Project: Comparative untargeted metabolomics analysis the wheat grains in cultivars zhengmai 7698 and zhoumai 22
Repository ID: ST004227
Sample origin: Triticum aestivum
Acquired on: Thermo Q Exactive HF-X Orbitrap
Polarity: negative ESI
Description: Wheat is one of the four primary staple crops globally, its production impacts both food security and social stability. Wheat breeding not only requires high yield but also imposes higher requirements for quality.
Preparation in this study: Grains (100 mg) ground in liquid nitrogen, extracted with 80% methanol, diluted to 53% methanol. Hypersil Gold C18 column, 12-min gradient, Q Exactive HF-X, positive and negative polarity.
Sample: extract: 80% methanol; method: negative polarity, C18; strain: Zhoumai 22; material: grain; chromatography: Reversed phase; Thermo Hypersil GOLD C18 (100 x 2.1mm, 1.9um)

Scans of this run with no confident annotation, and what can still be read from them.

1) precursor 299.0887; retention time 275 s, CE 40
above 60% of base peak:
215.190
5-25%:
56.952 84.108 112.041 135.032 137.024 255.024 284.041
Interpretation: Best ion formula, uncertain: C12H15N2O7-. This ion alone may not settle the call. Much of the strong signal is not assigned to this ion. The spectrum may be mixed.

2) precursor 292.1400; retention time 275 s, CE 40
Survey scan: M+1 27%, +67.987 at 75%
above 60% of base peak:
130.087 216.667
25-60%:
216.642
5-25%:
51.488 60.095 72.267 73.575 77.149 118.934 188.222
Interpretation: The ion is C12H22NO7-. This scan alone may not settle the call. Much of the strong signal is not assigned to this ion.

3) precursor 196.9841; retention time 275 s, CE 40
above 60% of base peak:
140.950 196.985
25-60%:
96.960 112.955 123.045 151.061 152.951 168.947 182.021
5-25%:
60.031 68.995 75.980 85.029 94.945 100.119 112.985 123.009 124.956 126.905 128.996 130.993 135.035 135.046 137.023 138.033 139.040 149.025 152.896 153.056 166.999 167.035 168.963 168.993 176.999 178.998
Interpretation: No confident formula. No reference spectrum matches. The spectrum may be mixed.

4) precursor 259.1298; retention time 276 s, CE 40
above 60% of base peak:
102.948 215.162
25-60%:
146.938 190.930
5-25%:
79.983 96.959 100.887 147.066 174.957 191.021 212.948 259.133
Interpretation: Reads as inorganic or metal-containing ion. This scan alone may not settle the call. Confidence 0.78. The spectrum may be mixed.

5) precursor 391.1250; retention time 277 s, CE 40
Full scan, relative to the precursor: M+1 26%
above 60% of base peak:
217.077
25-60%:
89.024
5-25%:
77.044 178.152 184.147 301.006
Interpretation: Best ion formula, uncertain: C16H23O11-. This ion alone may not settle the call.

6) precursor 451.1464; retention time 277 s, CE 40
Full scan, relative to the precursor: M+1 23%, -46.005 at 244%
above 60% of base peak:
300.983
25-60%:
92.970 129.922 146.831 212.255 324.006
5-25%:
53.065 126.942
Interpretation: Ranked ion formulas (unconfirmed): C18H27O13- (0% of fragment height). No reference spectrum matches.

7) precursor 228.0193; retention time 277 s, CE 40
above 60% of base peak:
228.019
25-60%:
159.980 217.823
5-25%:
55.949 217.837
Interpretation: Reads as inorganic or metal-containing ion. Confidence 0.65. The spectrum may be mixed.

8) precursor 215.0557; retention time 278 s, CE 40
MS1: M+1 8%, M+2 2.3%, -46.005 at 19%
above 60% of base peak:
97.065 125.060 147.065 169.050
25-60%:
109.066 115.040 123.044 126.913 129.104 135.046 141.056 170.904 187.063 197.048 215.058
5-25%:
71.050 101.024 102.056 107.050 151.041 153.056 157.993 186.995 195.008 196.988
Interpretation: Precursor loses CH2O2 to 169.050. Ranked ion formulas (unconfirmed): C9H11O6- (38% of fragment height). Assuming C9H11O6-: peaks explained: 169.050 C8H9O4-, 125.060 C7H9O2-, 123.044 C7H7O2-, 115.040 C5H7O3-, 109.066 C7H9O-, 107.050 C7H7O-, 101.024 C4H5O3-, 97.065 C6H9O-, 71.050 C4H7O-. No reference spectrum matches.
